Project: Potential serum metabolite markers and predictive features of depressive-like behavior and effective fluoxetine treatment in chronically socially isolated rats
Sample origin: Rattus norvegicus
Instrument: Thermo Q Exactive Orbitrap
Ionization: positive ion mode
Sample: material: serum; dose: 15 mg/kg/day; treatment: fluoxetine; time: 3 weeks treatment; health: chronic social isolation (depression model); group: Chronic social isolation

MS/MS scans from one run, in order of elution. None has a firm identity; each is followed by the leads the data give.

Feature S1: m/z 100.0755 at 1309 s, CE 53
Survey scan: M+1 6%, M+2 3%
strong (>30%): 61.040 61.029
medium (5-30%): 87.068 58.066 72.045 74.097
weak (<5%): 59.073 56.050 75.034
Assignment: Ion formula C5H10NO+; adduct and structure open. Some main peaks are unassigned, so the spectrum may be mixed.

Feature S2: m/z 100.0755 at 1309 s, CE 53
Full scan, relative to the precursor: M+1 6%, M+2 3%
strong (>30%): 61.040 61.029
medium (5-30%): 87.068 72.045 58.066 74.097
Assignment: Ion formula C5H10NO+; adduct and structure open. Some main peaks are unassigned, so the spectrum may be mixed.

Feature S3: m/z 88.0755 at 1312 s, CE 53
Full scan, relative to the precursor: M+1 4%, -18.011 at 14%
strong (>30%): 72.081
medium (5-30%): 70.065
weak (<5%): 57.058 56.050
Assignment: Likely formula C4H9NO ([M+H]+, ion C4H10NO+).

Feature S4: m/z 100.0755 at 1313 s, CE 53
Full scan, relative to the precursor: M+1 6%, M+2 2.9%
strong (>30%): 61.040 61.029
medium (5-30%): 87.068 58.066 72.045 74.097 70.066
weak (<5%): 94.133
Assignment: Ion formula C5H10NO+; adduct and structure open. Some main peaks are unassigned, so the spectrum may be mixed.

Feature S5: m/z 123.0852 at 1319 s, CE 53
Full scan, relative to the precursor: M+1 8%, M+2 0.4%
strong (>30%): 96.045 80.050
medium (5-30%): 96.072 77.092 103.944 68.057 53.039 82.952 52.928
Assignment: No annotation.

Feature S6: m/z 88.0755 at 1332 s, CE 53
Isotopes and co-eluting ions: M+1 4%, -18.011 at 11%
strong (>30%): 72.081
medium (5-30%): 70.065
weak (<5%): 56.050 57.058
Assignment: Likely formula C4H9NO ([M+H]+, ion C4H10NO+).

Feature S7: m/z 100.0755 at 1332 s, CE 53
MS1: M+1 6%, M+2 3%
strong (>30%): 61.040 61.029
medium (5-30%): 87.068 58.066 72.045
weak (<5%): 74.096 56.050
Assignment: Ion formula C5H10NO+; adduct and structure open. Some main peaks are unassigned, so the spectrum may be mixed.

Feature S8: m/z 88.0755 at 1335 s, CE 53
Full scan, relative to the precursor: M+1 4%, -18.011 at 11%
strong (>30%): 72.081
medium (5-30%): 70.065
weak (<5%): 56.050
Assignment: Likely formula C4H9NO ([M+H]+, ion C4H10NO+).

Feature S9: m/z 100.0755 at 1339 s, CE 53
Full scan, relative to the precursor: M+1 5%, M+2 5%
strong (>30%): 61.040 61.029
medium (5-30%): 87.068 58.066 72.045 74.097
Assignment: Ion formula C5H10NO+; adduct and structure open. Some main peaks are unassigned, so the spectrum may be mixed.

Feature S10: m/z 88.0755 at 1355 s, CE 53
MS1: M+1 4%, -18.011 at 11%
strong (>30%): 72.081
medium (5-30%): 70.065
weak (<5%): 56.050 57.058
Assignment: Likely formula C4H9NO ([M+H]+, ion C4H10NO+).

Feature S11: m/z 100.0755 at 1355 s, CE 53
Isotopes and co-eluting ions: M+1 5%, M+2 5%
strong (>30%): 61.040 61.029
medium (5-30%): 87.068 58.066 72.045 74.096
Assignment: Ion formula C5H10NO+; adduct and structure open. Some main peaks are unassigned, so the spectrum may be mixed.

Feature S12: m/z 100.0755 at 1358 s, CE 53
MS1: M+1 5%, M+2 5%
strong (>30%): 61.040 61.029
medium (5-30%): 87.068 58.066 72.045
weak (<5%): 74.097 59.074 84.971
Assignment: Ion formula C5H10NO+; adduct and structure open. A better scan would help confirm this. Some main peaks are unassigned, so the spectrum may be mixed.

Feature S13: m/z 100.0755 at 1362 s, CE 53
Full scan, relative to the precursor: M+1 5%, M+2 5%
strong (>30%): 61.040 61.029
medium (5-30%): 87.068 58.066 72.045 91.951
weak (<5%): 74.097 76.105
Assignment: Ion formula C5H10NO+; adduct and structure open. A better scan would help confirm this. Some main peaks are unassigned, so the spectrum may be mixed.

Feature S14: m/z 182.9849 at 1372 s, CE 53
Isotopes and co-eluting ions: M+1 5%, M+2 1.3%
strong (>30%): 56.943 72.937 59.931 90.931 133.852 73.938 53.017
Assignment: Likely inorganic or metal-containing ion. A better scan would help confirm this.

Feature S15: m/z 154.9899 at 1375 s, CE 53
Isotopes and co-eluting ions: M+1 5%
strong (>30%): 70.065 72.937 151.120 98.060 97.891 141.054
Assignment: Likely inorganic or metal-containing ion. A better scan would help confirm this.

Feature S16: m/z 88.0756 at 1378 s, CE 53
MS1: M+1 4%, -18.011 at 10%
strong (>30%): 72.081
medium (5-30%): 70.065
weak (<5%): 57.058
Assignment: Likely formula C4H9NO ([M+H]+, ion C4H10NO+).

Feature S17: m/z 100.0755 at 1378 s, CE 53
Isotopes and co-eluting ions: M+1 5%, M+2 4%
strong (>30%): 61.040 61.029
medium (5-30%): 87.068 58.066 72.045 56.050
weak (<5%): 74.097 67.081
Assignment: Ion formula C5H10NO+; adduct and structure open. Some main peaks are unassigned, so the spectrum may be mixed.

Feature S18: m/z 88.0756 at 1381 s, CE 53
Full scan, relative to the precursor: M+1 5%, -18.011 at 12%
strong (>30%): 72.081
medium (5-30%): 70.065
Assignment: Ion formula C4H10NO+; adduct and structure open.

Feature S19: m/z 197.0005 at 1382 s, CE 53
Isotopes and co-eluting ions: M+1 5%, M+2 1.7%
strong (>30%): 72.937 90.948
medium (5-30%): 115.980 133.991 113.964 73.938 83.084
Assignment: Likely inorganic or metal-containing ion.
